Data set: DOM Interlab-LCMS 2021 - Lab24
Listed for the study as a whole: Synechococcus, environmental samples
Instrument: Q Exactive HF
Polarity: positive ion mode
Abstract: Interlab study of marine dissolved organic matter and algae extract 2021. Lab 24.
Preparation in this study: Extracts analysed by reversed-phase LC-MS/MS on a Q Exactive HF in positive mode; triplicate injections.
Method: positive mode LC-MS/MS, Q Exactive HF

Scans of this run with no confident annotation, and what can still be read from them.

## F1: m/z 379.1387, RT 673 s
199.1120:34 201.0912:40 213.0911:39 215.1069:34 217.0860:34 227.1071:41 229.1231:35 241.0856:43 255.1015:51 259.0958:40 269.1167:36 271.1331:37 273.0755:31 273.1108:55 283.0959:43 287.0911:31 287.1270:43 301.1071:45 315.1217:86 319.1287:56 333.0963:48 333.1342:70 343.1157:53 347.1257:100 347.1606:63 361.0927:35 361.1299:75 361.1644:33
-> Precursor loses CH2O2 to 333.1342, C2H6O to 333.0963, CH2O2 + H2O to 315.1217, C6H10O5 to 217.0860. No formula scored well. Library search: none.

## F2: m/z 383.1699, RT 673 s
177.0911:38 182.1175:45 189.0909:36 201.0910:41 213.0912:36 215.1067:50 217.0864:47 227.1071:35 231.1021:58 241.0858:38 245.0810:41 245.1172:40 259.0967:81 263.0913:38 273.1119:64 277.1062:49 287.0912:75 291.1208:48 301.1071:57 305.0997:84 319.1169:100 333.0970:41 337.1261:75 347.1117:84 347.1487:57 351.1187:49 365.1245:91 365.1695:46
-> C19H27O8+; most likely C19H26O8 as [M+H]+. No structure assigned.

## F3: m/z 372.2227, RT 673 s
59.0494:11[C3H7O+] 89.0598:26[C4H9O2+ (piece *CCOCCO)] 117.0547:100[C5H9O3+] 133.0861:24[C6H13O3+ (piece *CCOCCOCCO)] 161.0809:12[C7H13O4+] 177.1122:8[C8H17O4+ (piece *CCOCCOCCOCCO)] 355.1964:29[C15H31O9+ (NH3 lost)] 356.0710:4 372.2181:8
-> [M+NH4]+ of C15H30O9, probably COC(=O)COCCOCCOCCOCCOCCOCCO. Likely class: Carboxylic acids and derivatives.
Candidates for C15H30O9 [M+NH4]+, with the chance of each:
- 0.72 COC(=O)COCCOCCOCCOCCOCCOCCO
- 0.05 O=C(O)CCOCCOCCOCCOCCOCCOCCO
- 0.23 not listed

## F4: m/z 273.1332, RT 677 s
101.0598:21[C5H9O2+ (C8H12O4 lost)] 109.0649:28[C7H9O+ (C6H12O5 lost)] 111.0441:27[C6H7O2+ (C7H14O4 lost)] 121.1012:16[C9H13+ (C4H8O6 lost)] 123.0805:16[C8H11O+ (C5H10O5 lost)] 123.1168:7[C9H15+ (C4H6O6 lost)] 127.0754:34[C7H11O2+ (C6H10O4 lost)] 135.0801:7[C9H11O+ (C4H10O5 lost)] 139.1118:27[C9H15O+ (C4H6O5 lost)] 149.0600:8[C9H9O2+ (C4H12O4 lost)] 157.1226:9[C9H17O2+ (C4H4O4 lost)] 167.0704:8[C9H11O3+ (C4H10O3 lost)] 167.1068:19[C10H15O2+ (C3H6O4 lost)] 169.0860:100[C9H13O3+ (C4H8O3 lost)] 185.1175:12[C10H17O3+ (C3H4O3 lost)] 191.1069:7[C12H15O2+ (CH6O4 lost)] 195.0652:9[C10H11O4+ (C3H10O2 lost)] 198.0760:17 209.1177:8[C12H17O3+ (CH2O2 + H2O lost)] 213.0916:9 223.0968:10[C12H15O4+ (CH6O2 lost)] 224.1278:8 227.1057:9 227.1279:15[C12H19O4+ (CH2O2 lost)] 242.1752:100 255.1244:10 256.1545:8 256.1908:16
-> C13H21O6+; most likely C13H20O6 as [M+H]+. No structure assigned.

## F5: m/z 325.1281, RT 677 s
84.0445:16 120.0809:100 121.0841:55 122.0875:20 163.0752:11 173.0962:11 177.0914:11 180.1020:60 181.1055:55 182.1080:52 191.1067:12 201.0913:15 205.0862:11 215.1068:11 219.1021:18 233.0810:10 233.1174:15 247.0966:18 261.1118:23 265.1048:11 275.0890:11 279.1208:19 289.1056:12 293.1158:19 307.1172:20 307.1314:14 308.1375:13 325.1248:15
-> Precursor loses H2O to 307.1172, CH2O2 + H2O to 261.1118, C6H10O5 to 163.0752. By mass alone: 120.0809 C8H10N+, 84.0445 C4H6NO+. Often a marker: 120.0809 (phenylalanine immonium), 84.0445 (glutamate or glutamine fragment); isomers are possible. No formula scored well. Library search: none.

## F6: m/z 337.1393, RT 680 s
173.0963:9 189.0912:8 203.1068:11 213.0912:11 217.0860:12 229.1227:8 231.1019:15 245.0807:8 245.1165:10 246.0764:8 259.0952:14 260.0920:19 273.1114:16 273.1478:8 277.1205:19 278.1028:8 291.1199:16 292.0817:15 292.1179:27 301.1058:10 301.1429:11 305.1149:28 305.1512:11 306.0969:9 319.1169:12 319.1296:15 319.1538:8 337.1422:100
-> Precursor loses H2O to 319.1296, CH5N to 306.0969, CH3NO to 292.1179, C2H7N to 292.0817. No formula scored well. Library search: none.

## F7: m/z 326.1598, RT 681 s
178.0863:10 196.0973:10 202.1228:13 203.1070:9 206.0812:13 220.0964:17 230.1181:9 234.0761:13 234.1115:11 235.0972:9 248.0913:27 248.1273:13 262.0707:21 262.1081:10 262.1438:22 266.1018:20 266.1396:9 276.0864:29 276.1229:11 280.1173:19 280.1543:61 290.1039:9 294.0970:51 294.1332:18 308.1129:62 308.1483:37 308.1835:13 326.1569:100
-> Precursor loses H2O to 308.1483, CH2O2 to 280.1543, C2H6O to 280.1173, CH2O2 + H2O to 262.1438. No formula scored well. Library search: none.

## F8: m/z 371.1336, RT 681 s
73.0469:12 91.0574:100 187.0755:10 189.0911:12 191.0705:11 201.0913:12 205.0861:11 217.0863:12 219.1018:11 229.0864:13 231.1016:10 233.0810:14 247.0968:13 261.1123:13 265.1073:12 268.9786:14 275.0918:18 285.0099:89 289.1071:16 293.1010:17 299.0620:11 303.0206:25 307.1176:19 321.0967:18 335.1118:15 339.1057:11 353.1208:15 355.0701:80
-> Reads as siloxane background ion.

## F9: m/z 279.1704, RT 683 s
72.0809:39[C4H10N+] 120.0809:37[C8H10N+ (C7H13NO3 lost)] 149.0235:33[C8H5O3+ (C7H18N2 lost)] 180.1020:100[C10H14NO2+ (C5H9NO lost)] 279.1705:19[C15H23N2O3+ (precursor)]
-> [M+H]+ of C15H22N2O3; a weak lead is COC(=O)C(Cc1ccccc1)NC(=O)C(N)C(C)C or something close to it. Likely class: Carboxylic acids and derivatives.
Candidates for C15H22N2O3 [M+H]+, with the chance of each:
- 0.57 COC(=O)C(Cc1ccccc1)NC(=O)C(N)C(C)C
- 0.08 methyl 2-(2-aminopentanoylamino)-3-phenylpropanoate, CCCC(N)C(=O)NC(Cc1ccccc1)C(=O)OC
- 0.35 not listed

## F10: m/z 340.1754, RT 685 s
80.0494:5[C5H6N+] 88.0393:13[C3H6NO2+] 95.0855:8[C7H11+] 140.0705:6[C7H10NO2+] 161.0959:5[C11H13O+ (C6H13NO5 lost)] 166.0864:8[C9H12NO2+ (C8H14O4 lost)] 191.1066:5[C12H15O2+ (C5H11NO4 lost)] 202.1225:9[C13H16NO+ (C4H10O5 lost)] 203.1064:8[C13H15O2+ (C4H11NO4 lost)] 205.1219:5[C13H17O2+ (C4H9NO4 lost)] 230.1174:5[C14H16NO2+ (C3H10O4 lost)] 234.1121:6[C13H16NO3+ (C4H10O3 lost)] 234.1485:5[C14H20NO2+ (C3H6O4 lost)] 248.1278:7[C14H18NO3+ (C3H8O3 lost)] 262.1072:6[C14H16NO4+ (C3H10O2 lost)] 262.1436:11[C15H20NO3+ (C2H6O3 lost)] 280.1170:6 280.1544:49[C15H22NO4+ (C2H4O2 lost)] 290.1004:6 294.1332:8[C15H20NO5+ (C2H6O lost)] 294.1700:8[C16H24NO4+ (CH2O2 lost)] 308.1126:17 308.1485:5[C16H22NO5+ (CH4O lost)] 322.0939:6 322.1283:16 322.1632:8 322.2006:7 340.1752:100[C17H26NO6+ (precursor)]
-> C17H26NO6+; most likely C17H25NO6 as [M+H]+. No structure assigned.

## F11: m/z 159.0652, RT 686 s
55.0546:7[C4H7+ (C3H4O4 lost)] 57.0338:28[C3H5O+ (C4H6O3 lost)] 57.0702:9[C4H9+ (C3H2O4 lost)] 67.0544:11[C5H7+ (C2H4O4 lost)] 69.0700:7[C5H9+ (C2H2O4 lost)] 71.0492:39[C4H7O+ (C3H4O3 lost)] 72.0445:10 81.0699:28[C6H9+ (CH2O4 lost)] 85.0284:11[C4H5O2+ (C3H6O2 lost)] 88.0216:7 89.0597:20[C4H9O2+ (C3H2O2 lost)] 95.0492:10[C6H7O+ (CH2O2 + H2O lost)] 95.0856:100 97.0649:8[C6H9O+ (CH2O3 lost)] 99.0441:52[C5H7O2+ (C2H4O2 lost)] 99.0805:15 103.0754:14[C5H11O2+ (C2O2 lost)] 106.0322:23 113.0597:26[C6H9O2+ (CH2O2 lost)] 113.0962:23 117.0547:18[C5H9O3+ (C2H2O lost)] 117.0699:10 123.0805:14 127.0390:27[C6H7O3+ (CH4O lost)] 131.0856:29 141.0547:11[C7H9O3+ (H2O lost)] 141.0911:34 159.0652:66[C7H11O4+ (precursor)]
-> Ion formula C7H11O4+; adduct and structure open.

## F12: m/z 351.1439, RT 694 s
185.0966:24[C13H13O+ (C5H10O6 lost)] 199.0754:24[C13H11O2+ (C5H12O5 lost)] 201.0909:25[C13H13O2+ (C5H10O5 lost)] 203.1069:25[C13H15O2+ (C5H8O5 lost)] 213.0911:29[C14H13O2+ (C4H10O5 lost)] 215.1068:24[C14H15O2+ (C4H8O5 lost)] 217.0864:31[C13H13O3+ (C5H10O4 lost)] 217.1228:25[C14H17O2+ (C4H6O5 lost)] 227.1068:30[C15H15O2+ (C3H8O5 lost)] 231.1019:32[C14H15O3+ (C4H8O4 lost)] 241.1224:26[C16H17O2+ (C2H6O5 lost)] 245.0806:28[C14H13O4+ (C4H10O3 lost)] 245.1171:37[C15H17O3+ (C3H6O4 lost)] 259.0952:34 259.1323:25[C16H19O3+ (C2H4O4 lost)] 273.0750:24[C15H13O5+ (C3H10O2 lost)] 273.1098:35 287.0902:26 287.1274:61[C17H19O4+ (CH2O2 + H2O lost)] 291.1382:24 301.1220:24 305.1004:35 305.1358:49 315.1211:41 319.1304:100 333.0941:45 333.1345:72[C18H21O6+ (H2O lost)] 334.1279:26
-> C18H23O7+; most likely C18H22O7 as [M+H]+. No structure assigned.

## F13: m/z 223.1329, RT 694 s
95.0492:5[C6H7O+ (C7H12O2 lost)] 97.0649:12[C6H9O+ (C7H10O2 lost)] 107.0857:6[C8H11+ (C5H8O3 lost)] 109.0649:28[C7H9O+ (C6H10O2 lost)] 121.0648:4[C8H9O+ (C5H10O2 lost)] 121.1012:8[C9H13+ (C4H6O3 lost)] 123.0805:5[C8H11O+ (C5H8O2 lost)] 135.0805:7[C9H11O+ (C4H8O2 lost)] 135.1169:17[C10H15+ (C3H4O3 lost)] 145.1012:8[C11H13+ (C2H6O3 lost)] 149.0235:81 149.0598:5[C9H9O2+ (C4H10O lost)] 149.0961:5[C10H13O+ (C3H6O2 lost)] 159.1170:11[C12H15+ (CH2O2 + H2O lost)] 163.0754:13[C10H11O2+ (C3H8O lost)] 163.0866:6 163.1118:26[C11H15O+ (C2H4O2 lost)] 167.0702:5[C9H11O3+ (C4H8 lost)] 177.0547:34 177.0912:9[C11H13O2+ (C2H6O lost)] 177.1275:20[C12H17O+ (CH2O2 lost)] 187.1119:10[C13H15O+ (2 H2O lost)] 191.0817:9 191.1261:5 205.0498:5 205.0864:8 205.1225:36[C13H17O2+ (H2O lost)] 223.1330:100[C13H19O3+ (precursor)]
-> C13H19O3+; most likely C13H18O3 as [M+H]+. No structure assigned.

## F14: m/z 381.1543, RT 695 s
201.0910:24[C13H13O2+ (C6H12O6 lost)] 213.0911:24[C14H13O2+ (C5H12O6 lost)] 215.1071:37[C14H15O2+ (C5H10O6 lost)] 229.0861:36[C14H13O3+ (C5H12O5 lost)] 229.1228:25[C15H17O2+ (C4H8O6 lost)] 231.1017:28[C14H15O3+ (C5H10O5 lost)] 243.1013:30[C15H15O3+ (C4H10O5 lost)] 257.0811:29 257.1170:41[C16H17O3+ (C3H8O5 lost)] 271.0954:35 271.1324:25[C17H19O3+ (C2H6O5 lost)] 275.0898:24 275.1259:25 285.1113:30 289.1069:26[C16H17O5+ (C3H8O3 lost)] 299.1284:28[C18H19O4+ (CH6O4 lost)] 303.0850:44 303.1232:29[C17H19O5+ (C2H6O3 lost)] 317.1024:35[C17H17O6+ (C2H8O2 lost)] 317.1353:42 331.1293:24 335.1135:42[C17H19O7+ (C2H6O lost)] 335.1497:26[C18H23O6+ (CH2O2 lost)] 345.0953:25 345.1323:46 349.1409:100 363.1048:59 363.1456:66
-> C19H25O8+; most likely C19H24O8 as [M+H]+. No structure assigned.

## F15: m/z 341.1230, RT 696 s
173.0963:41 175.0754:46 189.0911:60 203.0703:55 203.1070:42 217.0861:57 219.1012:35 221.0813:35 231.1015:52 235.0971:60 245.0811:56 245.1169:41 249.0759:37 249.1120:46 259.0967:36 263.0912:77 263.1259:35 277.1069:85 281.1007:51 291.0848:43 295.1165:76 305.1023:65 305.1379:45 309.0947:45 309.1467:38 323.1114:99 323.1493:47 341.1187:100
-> Precursor loses 2 H2O to 305.1023, CH2O2 + H2O to 277.1069. No formula scored well. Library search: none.

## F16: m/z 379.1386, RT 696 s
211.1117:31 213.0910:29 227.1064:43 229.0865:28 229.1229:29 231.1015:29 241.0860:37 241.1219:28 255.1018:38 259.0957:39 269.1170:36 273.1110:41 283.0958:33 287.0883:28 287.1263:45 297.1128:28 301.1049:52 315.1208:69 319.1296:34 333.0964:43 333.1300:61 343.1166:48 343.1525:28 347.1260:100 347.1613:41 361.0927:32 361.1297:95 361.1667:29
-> C19H23O8+; most likely C19H22O8 as [M+H]+. No structure assigned.

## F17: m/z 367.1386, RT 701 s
159.0808:26[C11H11O+] 173.0963:28[C12H13O+ (C6H10O7 lost)] 187.0753:34[C12H11O2+ (C6H12O6 lost)] 189.0912:26[C12H13O2+ (C6H10O6 lost)] 201.0912:49[C13H13O2+ (C5H10O6 lost)] 203.1068:25[C13H15O2+ (C5H8O6 lost)] 215.1066:37[C14H15O2+ (C4H8O6 lost)] 217.1224:27[C14H17O2+ (C4H6O6 lost)] 227.1070:26[C15H15O2+ (C3H8O6 lost)] 229.0868:35[C14H13O3+ (C4H10O5 lost)] 243.1018:46[C15H15O3+ (C3H8O5 lost)] 247.0965:28[C14H15O4+ (C4H8O4 lost)] 257.1164:38[C16H17O3+ (C2H6O5 lost)] 261.1114:39[C15H17O4+ (C3H6O4 lost)] 271.0959:44[C16H15O4+ (C2H8O4 lost)] 275.1267:34 285.1117:43[C17H17O4+ (CH6O4 lost)] 289.1054:63 303.1222:67[C17H19O5+ (CH2O2 + H2O lost)] 307.1171:27[C16H19O6+ (C2H4O2 lost)] 317.1025:37[C17H17O6+ (CH6O2 lost)] 321.0964:35[C16H17O7+ (C2H6O lost)] 321.1310:52 331.1165:57 335.1265:100 335.1608:38 349.0898:37 349.1294:78[C18H21O7+ (H2O lost)]
-> C18H23O8+; most likely C18H22O8 as [M+H]+. No structure assigned.

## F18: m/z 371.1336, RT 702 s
91.0575:100 177.0910:14[C11H13O2+ (C6H10O7 lost)] 189.0909:13[C12H13O2+ (C5H10O7 lost)] 191.0703:13[C11H11O3+ (C6H12O6 lost)] 203.1069:16[C13H15O2+ (C4H8O7 lost)] 205.0862:18[C12H13O3+ (C5H10O6 lost)] 215.1069:14[C14H15O2+ (C3H8O7 lost)] 216.0619:13 219.1018:14[C13H15O3+ (C4H8O6 lost)] 229.0864:17[C14H13O3+ (C3H10O6 lost)] 233.0810:17[C13H13O4+ (C4H10O5 lost)] 247.0968:28[C14H15O4+ (C3H8O5 lost)] 261.1123:13[C15H17O4+ (C2H6O5 lost)] 265.1075:13[C14H17O5+ (C3H6O4 lost)] 268.9786:14 275.0914:26[C15H15O5+ (C2H8O4 lost)] 285.0099:96 289.1075:17[C16H17O5+ (CH6O4 lost)] 293.1018:30[C15H17O6+ (C2H6O3 lost)] 299.0618:16 303.0204:22 307.1171:23[C16H19O6+ (CH2O2 + H2O lost)] 311.1108:13 321.0966:25[C16H17O7+ (CH6O2 lost)] 325.1260:15 335.1123:20[C17H19O7+ (2 H2O lost)] 353.1211:21 355.0701:85
-> C17H23O9+; most likely C17H22O9 as [M+H]+. No structure assigned.
Candidates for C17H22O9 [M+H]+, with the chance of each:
- 0.14 CC(=O)OC1CC(C)C23CC(OC(=O)C2O)C2(O)C(=O)OCC2(C)C13O
- 0.86 not listed

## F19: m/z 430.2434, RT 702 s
102.0914:4[C5H12NO+] 115.0391:6[C5H7O3+] 123.1169:19[C9H15+] 159.0653:19[C7H11O4+] 176.0919:4[C7H14NO4+] 216.1232:100[C10H18NO4+] 395.1334:6 430.2457:43[C21H36NO8+ (precursor)]
-> [M+H]+ of C21H35NO8; a weak lead is COC(=O)CCC(=O)OCCN1C(C)(C)CC(OC(=O)CCC(=O)OC)CC1(C)C or something close to it. Likely class: Carboxylic acids and derivatives.
Candidates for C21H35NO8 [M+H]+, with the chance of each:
- 0.27 COC(=O)CCC(=O)OCCN1C(C)(C)CC(OC(=O)CCC(=O)OC)CC1(C)C
- 0.03 CC1(C)CC(OC(=O)CCCC(=O)O)CC(C)(C)N1CCOC(=O)CCCC(=O)O (in silico)
- 0.70 not listed
